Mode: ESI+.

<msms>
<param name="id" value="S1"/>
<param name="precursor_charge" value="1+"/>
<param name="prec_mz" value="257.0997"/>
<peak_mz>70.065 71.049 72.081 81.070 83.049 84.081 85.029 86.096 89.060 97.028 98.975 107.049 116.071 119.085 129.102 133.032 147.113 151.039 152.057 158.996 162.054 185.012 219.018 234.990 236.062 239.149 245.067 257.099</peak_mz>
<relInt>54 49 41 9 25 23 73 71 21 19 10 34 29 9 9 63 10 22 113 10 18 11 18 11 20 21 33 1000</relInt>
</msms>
Small ions: 147.113 C6H15N2O2+, 119.085 C9H11+, 116.071 C5H10NO2+, 89.060 C4H9O2+, 86.096 C5H12N+, 85.029 C4H5O2+, 84.081 C5H10N+, 81.070 C6H9+, 72.081 C4H10N+, 71.049 C4H7O+, 70.065 C4H8N+. Often a marker: 89.060 (polyethylene glycol unit), 86.096 (leucine or isoleucine immonium), 84.081 (lysine or pipecolate immonium); isomers are possible. No confident formula. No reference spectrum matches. Elutes at 96 s.

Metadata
Organism or sample type: Mus musculus
Acquired on: Q Exactive
Study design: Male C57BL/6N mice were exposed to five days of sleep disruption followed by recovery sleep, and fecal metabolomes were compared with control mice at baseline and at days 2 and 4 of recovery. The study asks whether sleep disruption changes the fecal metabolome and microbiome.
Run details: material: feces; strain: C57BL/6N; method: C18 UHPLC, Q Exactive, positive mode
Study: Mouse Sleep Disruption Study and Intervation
